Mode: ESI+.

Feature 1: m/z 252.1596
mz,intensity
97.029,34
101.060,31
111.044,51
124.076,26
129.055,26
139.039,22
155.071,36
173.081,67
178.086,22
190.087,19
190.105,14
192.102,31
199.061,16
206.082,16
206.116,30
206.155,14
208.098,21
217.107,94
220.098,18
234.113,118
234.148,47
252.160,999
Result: Tentative composition C14H22NO3+. This scan alone may not settle the call. Observed at 92 s.

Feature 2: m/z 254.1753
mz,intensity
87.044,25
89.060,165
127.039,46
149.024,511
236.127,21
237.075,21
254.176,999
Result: Tentative composition C14H24NO3+. This scan alone may not settle the call. Observed at 92 s.

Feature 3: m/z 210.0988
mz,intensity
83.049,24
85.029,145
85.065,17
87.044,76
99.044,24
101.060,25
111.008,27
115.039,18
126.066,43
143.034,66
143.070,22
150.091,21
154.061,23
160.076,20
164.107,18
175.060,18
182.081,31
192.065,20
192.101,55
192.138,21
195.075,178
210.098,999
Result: C8H12N5O2+; most likely C8H11N5O2 as [M+H]+. No structure assigned. Observed at 95 s.
Peaks:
- 83.049 C5H7O+ (C3H5N5O lost)
- 85.029 C4H5O2+ (C4H7N5 lost)
- 85.065 C5H9O+ (C3H3N5O lost)
- 87.044 C4H7O2+ (C4H5N5 lost)
- 99.044 C5H7O2+ (C3H5N5 lost)
- 101.060 C5H9O2+ (C3H3N5 lost)
- 126.066 C5H8N3O+ (C3H4N2O lost)
- 154.061 C6H8N3O2+ (C2H4N2 lost)
- 192.065 C8H8N4O2+•
- 195.075 C7H9N5O2+•
- 210.098 C8H12N5O2+ precursor

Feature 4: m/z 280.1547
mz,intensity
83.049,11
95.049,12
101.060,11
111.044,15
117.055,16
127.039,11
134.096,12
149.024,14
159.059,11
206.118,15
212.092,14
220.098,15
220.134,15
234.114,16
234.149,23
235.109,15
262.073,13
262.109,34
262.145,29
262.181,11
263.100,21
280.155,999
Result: Tentative composition C15H22NO4+. Observed at 96 s.
Peaks:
- 83.049 C5H7O+ (C10H15NO3 lost)
- 95.049 C6H7O+ (C9H15NO3 lost)
- 101.060 C5H9O2+ (C10H13NO2 lost)
- 111.044 C6H7O2+ (C9H15NO2 lost)
- 117.055 C5H9O3+ (C10H13NO lost)
- 127.039 C6H7O3+ (C9H15NO lost)
- 134.096 C9H12N+ (C6H10O4 lost)
- 149.024 C8H5O3+ (C7H17NO lost)
- 206.118 C12H16NO2+ (C3H6O2 lost)
- 212.092 C10H14NO4+ (C5H8 lost)
- 220.098 C12H14NO3+ (C3H8O lost)
- 220.134 C13H18NO2+ (C2H4O2 lost)
- 234.114 C13H16NO3+ (C2H6O lost)
- 234.149 C14H20NO2+ (CH2O2 lost)
- 280.155 C15H22NO4+ precursor

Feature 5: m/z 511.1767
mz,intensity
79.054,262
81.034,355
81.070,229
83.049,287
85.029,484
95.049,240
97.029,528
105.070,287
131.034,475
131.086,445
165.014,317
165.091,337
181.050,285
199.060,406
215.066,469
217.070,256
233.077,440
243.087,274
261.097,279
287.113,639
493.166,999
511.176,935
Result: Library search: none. Ranked ion formulas (unconfirmed): C19H31N2O14+ 0.81; C21H36O10PS+ 0.09. Under C19H31N2O14+: main product ions: 493.166 C19H29N2O13+, 287.113 C13H19O7+, 261.097 C11H17O7+, 243.087 C11H15O6+, 233.077 C8H13N2O6+, 217.070 C9H13O6+, 215.066 C8H11N2O5+, 199.060 C9H11O5+, 181.050 C9H9O4+, 165.091 C10H13O2+, 165.014 C3H5N2O6+, 131.086 C10H11+, 131.034 C5H7O4+, 105.070 C8H9+, 97.029 C5H5O2+, 95.049 C6H7O+, 85.029 C4H5O2+, 83.049 C5H7O+, 81.070 C6H9+, 81.034 C5H5O+, 79.054 C6H7+. Neutral losses: H2O to 493.166. Observed at 97 s.

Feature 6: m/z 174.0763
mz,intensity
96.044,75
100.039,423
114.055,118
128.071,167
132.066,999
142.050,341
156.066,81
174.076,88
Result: C7H12NO4+; most likely C7H11NO4 as [M+H]+. No structure assigned. Observed at 98 s.
Peaks:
- 96.044 C5H6NO+ (C2H6O3 lost)
- 100.039 C4H6NO2+ (C3H6O2 lost)
- 114.055 C5H8NO2+ (C2H4O2 lost)
- 128.071 C6H10NO2+ (CH2O2 lost)
- 132.066 C5H10NO3+ (C2H2O lost)
- 142.050 C6H8NO3+ (CH4O lost)
- 156.066 C7H10NO3+ (H2O lost)
- 174.076 C7H12NO4+ precursor

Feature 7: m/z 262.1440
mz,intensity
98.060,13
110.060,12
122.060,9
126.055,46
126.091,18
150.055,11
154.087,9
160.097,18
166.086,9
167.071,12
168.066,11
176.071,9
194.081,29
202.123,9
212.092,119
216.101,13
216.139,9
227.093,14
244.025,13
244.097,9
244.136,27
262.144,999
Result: Tentative composition C15H20NO3+. Observed at 103 s.

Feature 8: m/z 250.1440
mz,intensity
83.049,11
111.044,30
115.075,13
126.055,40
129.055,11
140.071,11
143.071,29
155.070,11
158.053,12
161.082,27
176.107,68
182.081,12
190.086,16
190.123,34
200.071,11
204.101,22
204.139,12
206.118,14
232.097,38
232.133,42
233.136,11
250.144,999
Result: Composition C14H20NO3+; not identified further. This scan alone may not settle the call. Observed at 104 s.
Peaks:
- 83.049 C5H7O+ (C9H13NO2 lost)
- 111.044 C6H7O2+ (C8H13NO lost)
- 115.075 C6H11O2+ (C8H9NO lost)
- 126.055 C6H8NO2+ (C8H12O lost)
- 129.055 C6H9O3+ (C8H11N lost)
- 140.071 C7H10NO2+ (C7H10O lost)
- 143.071 C7H11O3+ (C7H9N lost)
- 155.070 C8H11O3+ (C6H9N lost)
- 176.107 C11H14NO+ (C3H6O2 lost)
- 182.081 C9H12NO3+ (C5H8 lost)
- 190.086 C11H12NO2+ (C3H8O lost)
- 190.123 C12H16NO+ (C2H4O2 lost)
- 204.139 C13H18NO+ (CH2O2 lost)
- 206.118 C12H16NO2+ (C2H4O lost)
- 232.133 C14H18NO2+ (H2O lost)
- 250.144 C14H20NO3+ precursor

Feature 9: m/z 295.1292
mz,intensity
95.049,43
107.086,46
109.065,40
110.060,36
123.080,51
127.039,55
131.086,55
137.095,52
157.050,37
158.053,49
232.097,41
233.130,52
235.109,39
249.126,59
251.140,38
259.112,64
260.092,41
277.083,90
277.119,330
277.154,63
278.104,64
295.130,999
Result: C14H19N2O5+; most likely C14H18N2O5 as [M+H]+. No structure assigned. Observed at 105 s.
Peaks:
- 95.049 C6H7O+
- 107.086 C8H11+ (C6H8N2O5 lost)
- 109.065 C7H9O+ (C7H10N2O4 lost)
- 110.060 C6H8NO+ (C8H11NO4 lost)
- 123.080 C8H11O+ (C6H8N2O4 lost)
- 127.039 C6H7O3+ (C8H12N2O2 lost)
- 131.086 C10H11+ (C4H8N2O5 lost)
- 157.050 C7H9O4+ (C7H10N2O lost)
- 232.097 C13H14NO3+ (CH5NO2 lost)
- 233.130 C13H17N2O2+ (CH2O3 lost)
- 235.109 C12H15N2O3+ (C2H4O2 lost)
- 251.140 C13H19N2O3+ (CO2 lost)
- 260.092 C14H14NO4+ (H2O + NH3 lost)
- 277.119 C14H17N2O4+ (H2O lost)
- 295.130 C14H19N2O5+ precursor

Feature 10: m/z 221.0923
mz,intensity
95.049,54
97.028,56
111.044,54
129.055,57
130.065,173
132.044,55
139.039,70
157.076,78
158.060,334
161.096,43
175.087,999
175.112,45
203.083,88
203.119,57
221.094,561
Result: Tentatively Oxindolylalanine, NC(CC1C(=O)Nc2ccccc21)C(=O)O (C11H12N2O3, [M+H]+). Observed at 106 s.
Peaks:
- 95.049 C6H7O+ (C5H6N2O2 lost)
- 97.028 C5H5O2+ (C6H8N2O lost)
- 111.044 C6H7O2+ (C5H6N2O lost)
- 129.055 C6H9O3+ (C5H4N2 lost)
- 130.065 C9H8N+ (C2H5NO3 lost)
- 132.044 C8H6NO+ (C3H7NO2 lost)
- 139.039 C7H7O3+ (C4H6N2 lost)
- 157.076 C10H9N2+ (CH2O2 + H2O lost)
- 158.060 C10H8NO+ (CH5NO2 lost)
- 175.087 C10H11N2O+ (CH2O2 lost)
- 221.094 C11H13N2O3+ precursor
Candidates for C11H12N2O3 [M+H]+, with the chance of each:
- Oxindolylalanine, NC(CC1C(=O)Nc2ccccc21)C(=O)O, p=0.61
- O=C(O)C1CC2c3ccccc3NOC2N1, p=0.04
- 2-(3-amino-2-oxo-3,4-dihydro-1H-quinolin-4-yl)acetic acid, NC1C(=O)Nc2ccccc2C1CC(=O)O, p=0.04
- O=C(O)C1CC2(O)c3ccccc3NC2N1, p=0.03
- none of these, p=0.28

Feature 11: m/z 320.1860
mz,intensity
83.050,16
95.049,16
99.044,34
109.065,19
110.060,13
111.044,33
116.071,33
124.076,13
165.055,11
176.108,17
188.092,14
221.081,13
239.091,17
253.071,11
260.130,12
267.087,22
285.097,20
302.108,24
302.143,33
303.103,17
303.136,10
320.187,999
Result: C18H26NO4+; most likely C18H25NO4 as [M+H]+. No structure assigned. Observed at 108 s.
Peaks:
- 83.050 C5H7O+
- 95.049 C6H7O+
- 99.044 C5H7O2+
- 109.065 C7H9O+
- 110.060 C6H8NO+
- 111.044 C6H7O2+
- 116.071 C5H10NO2+
- 124.076 C7H10NO+ (C11H16O3 lost)
- 165.055 C9H9O3+ (C9H17NO lost)
- 176.108 C11H14NO+ (C7H12O3 lost)
- 188.092 C8H14NO4+ (C10H12 lost)
- 221.081 C12H13O4+ (C6H13N lost)
- 320.187 C18H26NO4+ precursor

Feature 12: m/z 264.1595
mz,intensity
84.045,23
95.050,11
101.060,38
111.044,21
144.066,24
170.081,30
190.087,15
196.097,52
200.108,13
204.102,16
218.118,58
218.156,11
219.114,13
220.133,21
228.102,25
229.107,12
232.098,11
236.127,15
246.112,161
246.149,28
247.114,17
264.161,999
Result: Composition C15H22NO3+; not identified further. Observed at 112 s.
Peaks:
- 84.045 C4H6NO+ (C11H16O2 lost)
- 95.050 C6H7O+ (C9H15NO2 lost)
- 101.060 C5H9O2+ (C10H13NO lost)
- 111.044 C6H7O2+ (C9H15NO lost)
- 144.066 C6H10NO3+ (C9H12 lost)
- 170.081 C8H12NO3+ (C7H10 lost)
- 190.087 C11H12NO2+ (C4H10O lost)
- 196.097 C10H14NO3+ (C5H8 lost)
- 200.108 C13H14NO+ (C2H8O2 lost)
- 204.102 C12H14NO2+ (C3H8O lost)
- 218.118 C13H16NO2+ (C2H6O lost)
- 220.133 C13H18NO2+ (C2H4O lost)
- 246.149 C15H20NO2+ (H2O lost)
- 264.161 C15H22NO3+ precursor

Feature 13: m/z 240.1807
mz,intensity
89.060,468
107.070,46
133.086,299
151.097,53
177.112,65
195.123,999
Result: [M+NH4]+ of C10H22O5, probably 3,6,9,12-Tetraoxatetradecan-1-ol, CCOCCOCCOCCOCCO. Likely class: Organooxygen compounds. Observed at 112 s.
Peaks:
- 89.060 C4H9O2+ (C6H17NO3 lost)
- 107.070 C4H11O3+ (piece *OCCOCCO)
- 151.097 C6H15O4+ (piece *OCCOCCOCCO)
- 177.112 C8H17O4+ (C2H9NO lost)
- 195.123 C8H19O5+ (C2H7N lost)
Candidates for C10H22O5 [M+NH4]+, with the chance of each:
- 3,6,9,12-Tetraoxatetradecan-1-ol, CCOCCOCCOCCOCCO, p=0.73
- none of these, p=0.27

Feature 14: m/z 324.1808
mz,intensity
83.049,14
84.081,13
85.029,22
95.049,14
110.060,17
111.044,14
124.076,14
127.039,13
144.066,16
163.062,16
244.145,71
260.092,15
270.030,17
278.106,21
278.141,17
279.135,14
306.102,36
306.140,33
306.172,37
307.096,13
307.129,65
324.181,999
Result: Tentative composition C17H26NO5+. Observed at 114 s.
Peaks:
- 83.049 C5H7O+
- 84.081 C5H10N+
- 85.029 C4H5O2+
- 95.049 C6H7O+
- 110.060 C6H8NO+
- 111.044 C6H7O2+
- 124.076 C7H10NO+
- 127.039 C6H7O3+ (C11H19NO2 lost)
- 144.066 C6H10NO3+ (C11H16O2 lost)
- 244.145 C16H20O2+•
- 324.181 C17H26NO5+ precursor

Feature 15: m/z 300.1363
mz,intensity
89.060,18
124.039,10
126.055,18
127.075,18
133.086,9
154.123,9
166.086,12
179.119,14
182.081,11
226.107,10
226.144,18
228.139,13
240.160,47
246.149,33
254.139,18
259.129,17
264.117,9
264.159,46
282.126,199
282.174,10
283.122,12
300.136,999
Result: Tentative composition C15H23ClNO3+. Observed at 115 s.
Peaks:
- 124.039 C6H6NO2+ (C9H17ClO lost)
- 126.055 C6H8NO2+ (C9H15ClO lost)
- 127.075 C7H11O2+ (C8H12ClNO lost)
- 154.123 C9H16NO+ (C6H7ClO2 lost)
- 166.086 C9H12NO2+ (C6H11ClO lost)
- 182.081 C9H12NO3+ (C6H11Cl lost)
- 226.144 C12H20NO3+ (C3H3Cl lost)
- 228.139 C15H18NO+ (H5ClO2 lost)
- 240.160 C13H22NO3+ (C2HCl lost)
- 246.149 C15H20NO2+ (H3ClO lost)
- 264.159 C15H22NO3+ (HCl lost)
- 282.126 C15H21ClNO2+ (H2O lost)
- 300.136 C15H23ClNO3+ precursor

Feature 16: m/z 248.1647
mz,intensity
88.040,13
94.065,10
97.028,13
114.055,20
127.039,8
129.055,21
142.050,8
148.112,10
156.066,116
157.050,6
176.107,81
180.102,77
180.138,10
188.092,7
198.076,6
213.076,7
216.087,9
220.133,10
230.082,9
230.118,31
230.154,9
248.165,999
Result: Tentative composition C15H22NO2+. Observed at 116 s.
Peaks:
- 88.040 C3H6NO2+ (C12H16 lost)
- 94.065 C6H8N+ (C9H14O2 lost)
- 97.028 C5H5O2+ (C10H17N lost)
- 114.055 C5H8NO2+ (C10H14 lost)
- 148.112 C10H14N+ (C5H8O2 lost)
- 176.107 C11H14NO+ (C4H8O lost)
- 180.102 C10H14NO2+ (C5H8 lost)
- 180.138 C11H18NO+ (C4H4O lost)
- 220.133 C13H18NO2+ (C2H4 lost)
- 230.154 C15H20NO+ (H2O lost)
- 248.165 C15H22NO2+ precursor

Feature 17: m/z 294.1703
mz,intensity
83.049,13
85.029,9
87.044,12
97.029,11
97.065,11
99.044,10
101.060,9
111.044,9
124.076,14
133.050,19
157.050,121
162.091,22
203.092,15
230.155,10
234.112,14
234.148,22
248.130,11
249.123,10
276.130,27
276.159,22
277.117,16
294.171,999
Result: Tentative composition C16H24NO4+. Observed at 118 s.
Peaks:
- 83.049 C5H7O+
- 85.029 C4H5O2+
- 87.044 C4H7O2+
- 97.029 C5H5O2+ (C11H19NO2 lost)
- 97.065 C6H9O+ (C10H15NO3 lost)
- 99.044 C5H7O2+ (C11H17NO2 lost)
- 101.060 C5H9O2+ (C11H15NO2 lost)
- 111.044 C6H7O2+ (C10H17NO2 lost)
- 124.076 C7H10NO+ (C9H14O3 lost)
- 133.050 C5H9O4+ (C11H15N lost)
- 157.050 C7H9O4+ (C9H15N lost)
- 162.091 C10H12NO+ (C6H12O3 lost)
- 230.155 C15H20NO+ (CH2O2 + H2O lost)
- 234.112 C13H16NO3+ (C3H8O lost)
- 276.159 C16H22NO3+ (H2O lost)
- 294.171 C16H24NO4+ precursor

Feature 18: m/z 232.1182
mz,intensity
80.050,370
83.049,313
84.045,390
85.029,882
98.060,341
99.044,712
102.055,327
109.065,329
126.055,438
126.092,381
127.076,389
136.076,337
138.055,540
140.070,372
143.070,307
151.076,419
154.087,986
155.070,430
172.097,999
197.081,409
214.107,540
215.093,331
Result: C10H18NO5+; most likely C10H17NO5 as [M+H]+. No structure assigned. Observed at 121 s.
Peaks:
- 80.050 C5H6N+ (C5H12O5 lost)
- 83.049 C5H7O+ (C5H11NO4 lost)
- 84.045 C4H6NO+ (C6H12O4 lost)
- 85.029 C4H5O2+ (C6H13NO3 lost)
- 98.060 C5H8NO+ (C5H10O4 lost)
- 99.044 C5H7O2+ (C5H11NO3 lost)
- 102.055 C4H8NO2+ (C6H10O3 lost)
- 109.065 C7H9O+ (C3H9NO4 lost)
- 126.055 C6H8NO2+ (C4H10O3 lost)
- 126.092 C7H12NO+ (C3H6O4 lost)
- 127.076 C7H11O2+ (C3H7NO3 lost)
- 136.076 C8H10NO+ (C2H8O4 lost)
- 138.055 C7H8NO2+ (C3H10O3 lost)
- 140.070 C7H10NO2+ (C3H8O3 lost)
- 143.070 C7H11O3+ (C3H7NO2 lost)
- 151.076 C9H11O2+ (CH7NO3 lost)
- 154.087 C8H12NO2+ (C2H6O3 lost)
- 155.070 C8H11O3+ (C2H7NO2 lost)
- 172.097 C8H14NO3+ (C2H4O2 lost)
- 197.081 C10H13O4+ (H2O + NH3 lost)
- 214.107 C10H16NO4+ (H2O lost)

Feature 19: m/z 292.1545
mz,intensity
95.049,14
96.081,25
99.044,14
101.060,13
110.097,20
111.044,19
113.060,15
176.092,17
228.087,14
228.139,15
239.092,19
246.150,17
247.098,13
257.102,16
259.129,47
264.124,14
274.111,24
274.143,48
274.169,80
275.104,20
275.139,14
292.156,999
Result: Tentative composition C16H22NO4+. Observed at 124 s.
Peaks:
- 95.049 C6H7O+ (C10H15NO3 lost)
- 96.081 C6H10N+ (C10H12O4 lost)
- 99.044 C5H7O2+ (C11H15NO2 lost)
- 101.060 C5H9O2+ (C11H13NO2 lost)
- 110.097 C7H12N+ (C9H10O4 lost)
- 111.044 C6H7O2+ (C10H15NO2 lost)
- 113.060 C6H9O2+ (C10H13NO2 lost)
- 176.092 C7H14NO4+ (C9H8 lost)
- 228.139 C15H18NO+ (CH2O2 + H2O lost)
- 246.150 C15H20NO2+ (CH2O2 lost)
- 247.098 C14H15O4+ (C2H7N lost)
- 264.124 C14H18NO4+ (C2H4 lost)
- 292.156 C16H22NO4+ precursor
Candidates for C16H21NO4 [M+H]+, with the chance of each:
- 4-cyano-4-(3,4-dimethoxyphenyl)-5-methylhexanoic acid, COc1ccc(C(C#N)(CCC(=O)O)C(C)C)cc1OC, p=0.13
- none of these, p=0.87

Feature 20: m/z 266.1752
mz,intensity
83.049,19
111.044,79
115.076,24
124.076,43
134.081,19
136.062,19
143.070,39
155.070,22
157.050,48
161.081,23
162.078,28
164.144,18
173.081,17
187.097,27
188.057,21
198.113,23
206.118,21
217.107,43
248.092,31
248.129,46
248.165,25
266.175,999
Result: Tentative composition C15H24NO3+. Observed at 125 s.
Peaks:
- 83.049 C5H7O+ (C10H17NO2 lost)
- 111.044 C6H7O2+ (C9H17NO lost)
- 115.076 C6H11O2+ (C9H13NO lost)
- 124.076 C7H10NO+ (C8H14O2 lost)
- 134.081 C5H12NO3+ (C10H12 lost)
- 143.070 C7H11O3+ (C8H13N lost)
- 155.070 C8H11O3+ (C7H13N lost)
- 164.144 C11H18N+ (C4H6O3 lost)
- 198.113 C10H16NO3+ (C5H8 lost)
- 206.118 C12H16NO2+ (C3H8O lost)
- 248.165 C15H22NO2+ (H2O lost)
- 266.175 C15H24NO3+ precursor

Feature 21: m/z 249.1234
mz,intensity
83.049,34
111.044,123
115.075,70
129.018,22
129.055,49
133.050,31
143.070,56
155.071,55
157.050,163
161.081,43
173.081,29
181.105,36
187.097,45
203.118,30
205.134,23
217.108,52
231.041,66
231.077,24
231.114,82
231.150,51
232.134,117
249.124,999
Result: Tentative composition C13H17N2O3+. Observed at 125 s.

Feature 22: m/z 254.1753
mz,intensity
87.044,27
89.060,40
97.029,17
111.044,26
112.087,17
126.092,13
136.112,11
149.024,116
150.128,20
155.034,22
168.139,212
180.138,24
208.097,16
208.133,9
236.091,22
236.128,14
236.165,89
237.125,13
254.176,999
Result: Tentative composition C14H24NO3+. Observed at 135 s.
Peaks:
- 87.044 C4H7O2+ (C10H17NO lost)
- 97.029 C5H5O2+ (C9H19NO lost)
- 111.044 C6H7O2+ (C8H17NO lost)
- 126.092 C7H12NO+ (C7H12O2 lost)
- 136.112 C9H14N+ (C5H10O3 lost)
- 150.128 C10H16N+ (C4H8O3 lost)
- 168.139 C10H18NO+ (C4H6O2 lost)
- 180.138 C11H18NO+ (C3H6O2 lost)
- 208.133 C12H18NO2+ (C2H6O lost)
- 236.165 C14H22NO2+ (H2O lost)
- 254.176 C14H24NO3+ precursor

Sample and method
Acquired on: Q Exactive
Study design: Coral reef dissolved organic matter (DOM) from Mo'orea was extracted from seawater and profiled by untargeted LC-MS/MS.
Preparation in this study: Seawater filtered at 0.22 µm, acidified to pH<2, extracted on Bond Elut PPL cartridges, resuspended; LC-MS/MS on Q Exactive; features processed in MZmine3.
Run type: standard
Method: Q Exactive LC-MS/MS, PPL extract
Project: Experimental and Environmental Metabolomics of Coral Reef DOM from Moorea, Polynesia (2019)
